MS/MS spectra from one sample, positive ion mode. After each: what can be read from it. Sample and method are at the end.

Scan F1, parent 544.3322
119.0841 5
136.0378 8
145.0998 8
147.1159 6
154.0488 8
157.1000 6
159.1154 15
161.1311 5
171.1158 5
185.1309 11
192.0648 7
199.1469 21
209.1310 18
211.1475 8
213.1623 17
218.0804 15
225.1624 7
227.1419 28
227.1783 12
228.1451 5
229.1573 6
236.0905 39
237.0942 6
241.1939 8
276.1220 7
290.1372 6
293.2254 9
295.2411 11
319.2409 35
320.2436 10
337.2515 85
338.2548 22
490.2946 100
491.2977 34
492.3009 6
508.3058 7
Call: Composition C31H46NO7+; not identified further. Class: Steroids and steroid derivatives. Eluted at 341 s.
Peaks: 337.2515 = C24H33O+; 319.2409 = C24H31+; 295.2411 = C22H31+; 293.2254 = C22H29+; 290.1372 = C16H20NO4+; 276.1220 = C15H18NO4+; 241.1939 = C18H25+; 236.0905 = C12H14NO4+; 229.1573 = C16H21O+; 227.1783 = C17H23+; 227.1419 = C16H19O+; 225.1624 = C17H21+; 218.0804 = C12H12NO3+; 213.1623 = C16H21+; 211.1475 = C16H19+; 209.1310 = C16H17+; 199.1469 = C15H19+; 192.0648 = C10H10NO3+; 185.1309 = C14H17+; 171.1158 = C13H15+; 161.1311 = C12H17+; 159.1154 = C12H15+; 157.1000 = C12H13+; 154.0488 = C7H8NO3+; 147.1159 = C11H15+; 145.0998 = C11H13+; 136.0378 = C7H6NO2+; 119.0841 = C9H11+

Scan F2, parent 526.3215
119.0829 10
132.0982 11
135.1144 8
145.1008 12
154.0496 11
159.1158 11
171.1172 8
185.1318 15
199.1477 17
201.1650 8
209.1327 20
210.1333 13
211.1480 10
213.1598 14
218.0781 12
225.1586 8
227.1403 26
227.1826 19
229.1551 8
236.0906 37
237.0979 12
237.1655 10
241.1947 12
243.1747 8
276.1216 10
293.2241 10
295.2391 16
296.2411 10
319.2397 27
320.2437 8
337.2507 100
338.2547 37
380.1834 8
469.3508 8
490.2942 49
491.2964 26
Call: Ion formula probably C31H44NO6+. Eluted at 342 s.
Peaks: 491.2964 = C31H41NO4+•; 380.1834 = C23H26NO4+; 337.2507 = C24H33O+; 319.2397 = C24H31+; 295.2391 = C22H31+; 293.2241 = C22H29+; 276.1216 = C15H18NO4+; 237.1655 = C11H25O5+; 237.0979 = C12H15NO4+•; 236.0906 = C12H14NO4+; 229.1551 = C16H21O+; 227.1403 = C16H19O+; 218.0781 = C12H12NO3+; 213.1598 = C16H21+; 185.1318 = C14H17+; 159.1158 = C12H15+; 145.1008 = C11H13+; 135.1144 = C10H15+

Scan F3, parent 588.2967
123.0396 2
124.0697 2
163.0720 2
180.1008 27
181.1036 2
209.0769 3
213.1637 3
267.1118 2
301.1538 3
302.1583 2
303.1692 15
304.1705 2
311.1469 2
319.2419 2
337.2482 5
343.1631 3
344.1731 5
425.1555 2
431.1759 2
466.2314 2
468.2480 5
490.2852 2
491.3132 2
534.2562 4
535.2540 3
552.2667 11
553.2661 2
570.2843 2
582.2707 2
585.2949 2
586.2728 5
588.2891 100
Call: Mass differences fit 2 H2O to 552.2667, 3 H2O to 534.2562. Eluted at 342 s.

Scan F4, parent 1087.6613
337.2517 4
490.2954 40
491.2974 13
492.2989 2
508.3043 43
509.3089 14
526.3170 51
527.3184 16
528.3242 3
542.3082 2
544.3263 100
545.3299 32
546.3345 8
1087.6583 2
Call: Composition C62H91N2O14+; not identified further. Much of the strong signal is not assigned to this ion. Eluted at 343 s.

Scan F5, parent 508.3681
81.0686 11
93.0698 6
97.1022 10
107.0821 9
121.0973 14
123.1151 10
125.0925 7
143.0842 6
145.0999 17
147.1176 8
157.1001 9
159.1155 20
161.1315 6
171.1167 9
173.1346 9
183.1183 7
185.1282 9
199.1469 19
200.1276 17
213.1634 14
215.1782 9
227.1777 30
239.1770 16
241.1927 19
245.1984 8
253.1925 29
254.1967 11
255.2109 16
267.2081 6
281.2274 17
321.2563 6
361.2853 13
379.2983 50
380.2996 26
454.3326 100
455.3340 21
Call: Composition C29H50NO6+; not identified further. Eluted at 347 s.

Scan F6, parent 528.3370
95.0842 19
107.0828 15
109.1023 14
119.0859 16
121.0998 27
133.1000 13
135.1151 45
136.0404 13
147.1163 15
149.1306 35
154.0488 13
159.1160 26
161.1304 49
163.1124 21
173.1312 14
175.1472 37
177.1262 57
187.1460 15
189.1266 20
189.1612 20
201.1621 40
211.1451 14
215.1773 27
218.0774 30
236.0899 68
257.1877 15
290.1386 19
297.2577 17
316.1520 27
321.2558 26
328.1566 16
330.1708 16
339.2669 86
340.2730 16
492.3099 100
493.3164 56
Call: Composition C31H46NO6+; not identified further. Class: Steroids and steroid derivatives. Eluted at 353 s.
Peaks: 493.3164 = C31H43NO4+•; 339.2669 = C24H35O+; 321.2558 = C24H33+; 316.1520 = C18H22NO4+; 257.1877 = C18H25O+; 236.0899 = C12H14NO4+; 218.0774 = C12H12NO3+; 215.1773 = C16H23+; 211.1451 = C16H19+; 201.1621 = C15H21+; 189.1612 = C14H21+; 189.1266 = C13H17O+; 187.1460 = C14H19+; 177.1262 = C12H17O+; 175.1472 = C13H19+; 173.1312 = C13H17+; 161.1304 = C12H17+; 159.1160 = C12H15+; 154.0488 = C7H8NO3+; 149.1306 = C11H17+; 147.1163 = C11H15+; 135.1151 = C10H15+; 133.1000 = C10H13+; 121.0998 = C9H13+; 95.0842 = C7H11+

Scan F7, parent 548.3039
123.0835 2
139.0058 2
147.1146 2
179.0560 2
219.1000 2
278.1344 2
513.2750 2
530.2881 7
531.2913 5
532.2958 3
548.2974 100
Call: Ion formula probably C33H42NO6+. Eluted at 367 s.
Peaks: 548.2974 = C33H42NO6+ (precursor); 531.2913 = C33H41NO5+•; 530.2881 = C33H40NO5+ (loss of H2O); 278.1344 = C15H20NO4+; 219.1000 = C13H15O3+; 179.0560 = C9H9NO3+•; 147.1146 = C11H15+
Structure candidates for C33H41NO6 [M+H]+, most likely first: Prostaglandin E2 p-benzamidophenyl ester, CCCCCC(O)C=CC1C(O)CC(=O)C1CC=CCCCC(=O)Oc1ccc(NC(=O)c2ccccc2)cc1, p=0.16; other, p=0.84

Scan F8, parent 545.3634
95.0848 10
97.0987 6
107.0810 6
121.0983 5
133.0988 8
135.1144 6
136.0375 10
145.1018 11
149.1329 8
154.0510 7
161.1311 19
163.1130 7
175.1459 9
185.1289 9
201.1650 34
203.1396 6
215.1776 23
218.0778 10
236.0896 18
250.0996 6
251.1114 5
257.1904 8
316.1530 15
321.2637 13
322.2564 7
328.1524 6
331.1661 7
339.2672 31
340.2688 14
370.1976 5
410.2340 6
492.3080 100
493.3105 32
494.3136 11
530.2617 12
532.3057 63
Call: Ion formula probably C31H49N2O6+. Another ion of the same compound would help confirm this. Eluted at 383 s.
Peaks: 492.3080 = C31H42NO4+ (loss of 2 H2O + NH3); 370.1976 = C22H28NO4+; 339.2672 = C24H35O+; 328.1524 = C19H22NO4+; 322.2564 = C16H36NO5+; 321.2637 = C20H35NO2+•; 316.1530 = C18H22NO4+; 236.0896 = C12H14NO4+; 218.0778 = C12H12NO3+; 215.1776 = C16H23+; 203.1396 = C14H19O+; 175.1459 = C13H19+; 161.1311 = C12H17+; 136.0375 = C7H6NO2+; 135.1144 = C10H15+; 133.0988 = C10H13+; 107.0810 = C3H11N2O2+; 95.0848 = C7H11+

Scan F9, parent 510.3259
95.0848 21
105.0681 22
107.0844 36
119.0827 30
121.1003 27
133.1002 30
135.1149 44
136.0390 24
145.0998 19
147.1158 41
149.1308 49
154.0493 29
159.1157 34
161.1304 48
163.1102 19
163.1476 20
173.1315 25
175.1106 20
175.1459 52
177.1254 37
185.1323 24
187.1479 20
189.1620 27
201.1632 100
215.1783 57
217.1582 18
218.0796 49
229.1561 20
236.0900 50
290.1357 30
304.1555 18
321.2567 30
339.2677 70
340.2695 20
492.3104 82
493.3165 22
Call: Ion formula probably C31H44NO5+. Eluted at 383 s.
Peaks: 321.2567 = C24H33+; 290.1357 = C16H20NO4+; 236.0900 = C12H14NO4+; 229.1561 = C16H21O+; 218.0796 = C12H12NO3+; 215.1783 = C16H23+; 189.1620 = C14H21+; 177.1254 = C12H17O+; 175.1459 = C13H19+; 175.1106 = C12H15O+; 173.1315 = C13H17+; 163.1476 = C12H19+; 163.1102 = C11H15O+; 161.1304 = C12H17+; 159.1157 = C12H15+; 154.0493 = C7H8NO3+; 149.1308 = C11H17+; 147.1158 = C11H15+; 145.0998 = C11H13+; 136.0390 = C7H6NO2+; 135.1149 = C10H15+; 133.1002 = C10H13+; 121.1003 = C9H13+; 107.0844 = C8H11+; 105.0681 = C8H9+; 95.0848 = C7H11+
Structure candidates for C31H45NO6 [M+H-H2O]+, most likely first: CC(CCC(=O)Nc1ccc(O)c(C(=O)O)c1)C1CCC2C3CCC4CC(O)CCC4(C)C3CC(O)C12C (in silico), p=0.20; other, p=0.80

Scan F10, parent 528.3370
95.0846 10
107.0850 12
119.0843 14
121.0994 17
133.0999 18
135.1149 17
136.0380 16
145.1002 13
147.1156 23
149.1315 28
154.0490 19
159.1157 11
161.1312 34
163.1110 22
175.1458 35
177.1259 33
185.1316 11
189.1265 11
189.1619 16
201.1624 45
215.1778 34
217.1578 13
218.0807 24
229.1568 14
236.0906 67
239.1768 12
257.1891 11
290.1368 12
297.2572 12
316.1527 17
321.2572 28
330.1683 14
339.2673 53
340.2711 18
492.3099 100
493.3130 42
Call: Composition C31H46NO6+; not identified further. Class: Steroids and steroid derivatives. Eluted at 384 s.
Peaks: 330.1683 = C19H24NO4+; 316.1527 = C18H22NO4+; 290.1368 = C16H20NO4+; 257.1891 = C18H25O+; 239.1768 = C18H23+; 236.0906 = C12H14NO4+; 229.1568 = C16H21O+; 217.1578 = C15H21O+; 215.1778 = C16H23+; 201.1624 = C15H21+; 189.1619 = C14H21+; 189.1265 = C13H17O+; 185.1316 = C14H17+; 177.1259 = C12H17O+; 175.1458 = C13H19+; 163.1110 = C11H15O+; 161.1312 = C12H17+; 159.1157 = C12H15+; 154.0490 = C7H8NO3+; 149.1315 = C11H17+; 147.1156 = C11H15+; 145.1002 = C11H13+; 136.0380 = C7H6NO2+; 135.1149 = C10H15+; 133.0999 = C10H13+; 121.0994 = C9H13+; 119.0843 = C9H11+; 107.0850 = C8H11+; 95.0846 = C7H11+

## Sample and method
Species: Homo sapiens
Mass spectrometer: maXis
Material: feces
Clinical group: Crohn's disease
Project: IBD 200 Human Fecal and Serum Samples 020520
Tags: human, fecal, IBD
